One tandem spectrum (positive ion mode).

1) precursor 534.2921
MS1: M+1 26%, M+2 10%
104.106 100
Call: Likely the lipid LPC 16:0 (C24H50NO7P, [M+K]+). A better scan would help confirm this. Estimated probability 0.74. tR 4.8 min. CE 40.
Annotated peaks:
  104.106 = C5H14NO+

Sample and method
Species: Homo sapiens
Acquired on: Agilent 6550 QTOF
Material: follicular fluid
Method: HILIC positive mode
Clinical group: unexplained infertility
Run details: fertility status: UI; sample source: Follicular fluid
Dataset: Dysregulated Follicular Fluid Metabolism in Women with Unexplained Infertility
